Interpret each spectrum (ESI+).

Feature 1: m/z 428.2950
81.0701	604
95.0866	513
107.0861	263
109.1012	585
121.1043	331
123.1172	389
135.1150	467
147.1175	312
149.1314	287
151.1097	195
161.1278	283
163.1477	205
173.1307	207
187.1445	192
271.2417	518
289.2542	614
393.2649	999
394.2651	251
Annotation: Tentative composition C23H42NO6+. Eluted at 13.4 min.
Peaks:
81.0701 C6H9+
95.0866 C7H11+
107.0861 C8H11+
109.1012 C8H13+
147.1175 C11H15+
151.1097 C10H15O+
173.1307 C13H17+
271.2417 C20H31+ (C3H11NO6 lost)
289.2542 C20H33O+ (C3H9NO5 lost)
393.2649 C23H37O5+ (H2O + NH3 lost)

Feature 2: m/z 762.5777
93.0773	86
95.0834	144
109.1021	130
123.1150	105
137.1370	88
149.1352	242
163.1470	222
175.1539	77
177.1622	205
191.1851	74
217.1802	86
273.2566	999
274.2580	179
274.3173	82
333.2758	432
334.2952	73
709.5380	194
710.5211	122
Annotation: Tentatively the lipid PE O-40:5 (C45H82NO7P, [M+H-H2O]+). Eluted at 23.7 min.
Peaks:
109.1021 C8H13+
177.1622 C13H21+
217.1802 C12H25O3+
273.2566 C20H33+
333.2758 C22H37O2+
710.5211 C44H73NO4P+ (CH8O2 lost)

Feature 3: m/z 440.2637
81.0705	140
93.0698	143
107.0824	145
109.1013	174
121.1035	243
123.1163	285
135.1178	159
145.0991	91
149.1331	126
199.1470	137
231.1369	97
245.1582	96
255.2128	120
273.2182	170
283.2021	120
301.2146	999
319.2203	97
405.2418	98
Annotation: Tentative composition C23H38NO7+. Eluted at 11.4 min.
Peaks:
81.0705 C6H9+
93.0698 C7H9+
109.1013 C8H13+
145.0991 C11H13+
199.1470 C15H19+
231.1369 C15H19O2+
255.2128 C19H27+ (C4H11NO7 lost)
273.2182 C19H29O+ (C4H9NO6 lost)
283.2021 C20H27O+ (C3H11NO6 lost)
301.2146 C20H29O2+ (C3H9NO5 lost)

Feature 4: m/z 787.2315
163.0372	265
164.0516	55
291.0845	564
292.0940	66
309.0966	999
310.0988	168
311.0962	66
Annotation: Tentative composition C34H43O21+. This ion alone may not settle the call. Eluted at 7.9 min.
Peaks:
163.0372 C9H7O3+
291.0845 C15H15O6+
309.0966 C15H17O7+
311.0962 C11H19O10+

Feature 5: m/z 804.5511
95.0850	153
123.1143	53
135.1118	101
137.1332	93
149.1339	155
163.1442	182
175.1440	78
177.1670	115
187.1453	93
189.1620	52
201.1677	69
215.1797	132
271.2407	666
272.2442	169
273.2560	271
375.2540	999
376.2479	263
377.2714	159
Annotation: Tentative composition C46H79NO8P+. Eluted at 21.4 min.
Peaks:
95.0850 C7H11+
137.1332 C10H17+
189.1620 C14H21+
215.1797 C16H23+
271.2407 C20H31+
273.2560 C20H33+
375.2540 C23H35O4+
376.2479 C22H34NO4+
Chance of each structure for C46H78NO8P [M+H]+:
0.43 2,3-bis-O-(geranylgeranyl)-glycero-3-phospho-serine, CC(C)=CCCC(C)=CCCC(C)=CCCC(C)=CCOCC(COP(=O)(O)OCC(N)C(=O)O)OCC=C(C)CCC=C(C)CCC=C(C)CCC=C(C)C
0.57 something else

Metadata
Source: Eremophila galeata
Acquired on: micrOTOF-Q II
Setting: eremean
Material: leaf extract
Phylogenetic clade: h11
Dataset: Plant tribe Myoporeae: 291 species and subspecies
